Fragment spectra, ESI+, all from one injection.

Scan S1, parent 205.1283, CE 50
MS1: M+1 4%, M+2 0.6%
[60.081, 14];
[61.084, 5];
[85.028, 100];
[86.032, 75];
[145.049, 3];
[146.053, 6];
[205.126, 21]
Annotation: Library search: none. No formula scored well. Small ions: 60.081 C3H10N+. Eluted at 4.9 min.

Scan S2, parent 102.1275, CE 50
[58.966, 9];
[74.096, 19] <C4H12N+ (C2H4 lost)>;
[102.128, 100] <C6H16N+ precursor>
Annotation: C6H16N+; most likely C6H15N as [M+H]+. No structure assigned. This scan alone may not settle the call. Eluted at 4.9 min.
Possible structures for C6H15N [M+H]+ (probability): Triethylamine, CCN(CC)CC, p=37%; hexylamine, CCCCCCN, p=25%; methanidyl(pentan-2-yl)azanium, [CH2-][NH2+]C(C)CCC, p=4%; other, p=34%

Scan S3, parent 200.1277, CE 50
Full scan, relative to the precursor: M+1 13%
[56.017, 7];
[60.079, 6];
[67.054, 10] <C5H7+>;
[70.065, 7] <C4H8N+>;
[78.900, 6];
[95.049, 10] <C6H7O+>;
[110.059, 6] <C6H8NO+ (C4H10O2 lost)>;
[182.118, 13];
[200.128, 100] <C10H18NO3+ precursor>
Annotation: Ion formula probably C10H18NO3+. Eluted at 4.9 min.
Possible structures for C10H17NO3 [M+H]+ (probability): N,N-bis(2-hydroxyethyl)hexa-2,4-dienamide, CC=CC=CC(=O)N(CCO)CCO, p=11%; C[N+]1(C)C2CCC1C(C(=O)[O-])C(O)C2, p=5%; other, p=84%

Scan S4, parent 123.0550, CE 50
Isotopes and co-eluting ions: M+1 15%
[76.094, 5];
[80.049, 18] <C5H6N+ (HNCO lost)>;
[107.956, 3];
[121.103, 3];
[123.055, 100] <C6H7N2O+ precursor>
Annotation: C6H7N2O+; most likely C6H6N2O as [M+H]+. No structure assigned. Eluted at 4.9 min.
Possible structures for C6H6N2O [M+H]+ (probability): Nicotinamide, NC(=O)c1cccnc1, p=43%; Isonicotinamide, NC(=O)c1ccncc1, p=11%; 4H-pyrrolo[1,2-e][1,2,5]oxadiazine, C1=NOc2cccn2C1, p=6%; other, p=40%

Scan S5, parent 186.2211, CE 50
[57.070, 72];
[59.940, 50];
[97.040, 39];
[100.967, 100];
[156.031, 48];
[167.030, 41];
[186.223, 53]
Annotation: The ion is C12H28N+. This scan alone may not settle the call. The spectrum may be mixed. Eluted at 4.9 min.

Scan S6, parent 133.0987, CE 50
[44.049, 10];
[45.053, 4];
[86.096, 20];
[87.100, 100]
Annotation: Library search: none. No formula scored well. Small ions: 86.096 C5H12N+, 44.049 C2H6N+. Possible markers: 86.096 (leucine or isoleucine immonium). The spectrum may be mixed. Eluted at 4.9 min.

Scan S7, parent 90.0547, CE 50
[44.049, 100] <C2H6N+ (CH2O2 lost)>;
[72.081, 44];
[90.055, 13] <C3H8NO2+ precursor>
Annotation: [M+H]+ of C3H7NO2; best candidate, uncertain: Alanine, CC(N)C(=O)O. Eluted at 4.9 min.
Possible structures for C3H7NO2 [M+H]+ (probability): Alanine, CC(N)C(=O)O, p=51%; Sarcosine, CNCC(=O)O, p=13%; other, p=36%

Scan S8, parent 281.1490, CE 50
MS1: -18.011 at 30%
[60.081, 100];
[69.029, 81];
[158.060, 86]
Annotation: Ion formula probably C14H21N2O4+. Another ion of the same compound would help confirm this. Eluted at 4.9 min.

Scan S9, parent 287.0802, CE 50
[51.954, 20];
[97.005, 31] <CH6O3P+>;
[177.067, 100] <C7H14O3P+>;
[180.081, 41]
Annotation: [M+H]+ of C9H20O6P2; best candidate, uncertain: CCC1(COP(C)(=O)OC)COP(C)(=O)OC1. This scan alone may not settle the call. Eluted at 4.9 min.
Possible structures for C9H20O6P2 [M+H]+ (probability): CCC1(COP(C)(=O)OC)COP(C)(=O)OC1, p=51%; other, p=49%

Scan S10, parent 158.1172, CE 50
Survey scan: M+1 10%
[43.981, 3];
[58.065, 3] <C3H8N+>;
[72.044, 3] <C3H6NO+ (C5H10O lost)>;
[112.112, 4] <C7H14N+ (CH2O2 lost)>;
[158.117, 100] <C8H16NO2+ precursor>
Annotation: C8H16NO2+; most likely C8H15NO2 as [M+H]+. No structure assigned. Eluted at 4.9 min.

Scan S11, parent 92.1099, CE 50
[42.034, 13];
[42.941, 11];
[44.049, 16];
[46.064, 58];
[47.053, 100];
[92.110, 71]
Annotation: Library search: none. No formula scored well. Precursor loses C2H7N to 47.053. Eluted at 4.9 min.

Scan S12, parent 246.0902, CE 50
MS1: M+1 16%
[60.081, 62] <C3H10N+>;
[82.029, 100] <C4H4NO+>;
[128.035, 70] <C5H6NO3+>;
[246.090, 81] <C9H16N3O3S+ precursor>
Annotation: The ion is C9H16N3O3S+. Likely class: Carboxylic acids and derivatives. This scan alone may not settle the call. Eluted at 4.9 min.
Possible structures for C9H15N3O3S [M+H]+ (probability): C[N+](C)(C)C(CC1NC(=S)NC1=O)C(=O)[O-] (in silico), p=7%; C[N+](C)(C)C(C(=O)[O-])C(O)c1c[nH]c(=S)[nH]1, p=5%; other, p=88%

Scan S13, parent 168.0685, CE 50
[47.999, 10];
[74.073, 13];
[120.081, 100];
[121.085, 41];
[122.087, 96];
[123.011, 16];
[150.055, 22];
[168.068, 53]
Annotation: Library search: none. No formula scored well. The spectrum may be mixed. Eluted at 4.9 min.

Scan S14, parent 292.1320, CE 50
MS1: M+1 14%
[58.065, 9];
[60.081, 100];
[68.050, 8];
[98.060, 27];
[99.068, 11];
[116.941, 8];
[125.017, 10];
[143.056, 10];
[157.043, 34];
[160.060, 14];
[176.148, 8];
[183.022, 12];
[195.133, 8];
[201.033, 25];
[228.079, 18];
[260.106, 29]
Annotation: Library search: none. Formula candidates: C11H22N3O4S+ (score 0.43, explains 66%). Precursor loses CH4O to 260.106. Small ions: 160.060 C6H10NO4+, 98.060 C5H8NO+, 60.081 C3H10N+, 58.065 C3H8N+. Eluted at 4.9 min.

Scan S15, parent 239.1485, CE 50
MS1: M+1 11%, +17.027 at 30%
[89.060, 100] <C4H9O2+>;
[158.859, 24];
[163.150, 17];
[165.163, 19];
[180.962, 22]
Annotation: C10H23O6+; most likely C10H22O6 as [M+H]+. No structure assigned. Eluted at 4.9 min.
Possible structures for C10H22O6 [M+H]+ (probability): pentaethylene glycol, OCCOCCOCCOCCOCCO, p=48%; other, p=52%

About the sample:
Instrument: Thermo Orbitrap Exploris 240
This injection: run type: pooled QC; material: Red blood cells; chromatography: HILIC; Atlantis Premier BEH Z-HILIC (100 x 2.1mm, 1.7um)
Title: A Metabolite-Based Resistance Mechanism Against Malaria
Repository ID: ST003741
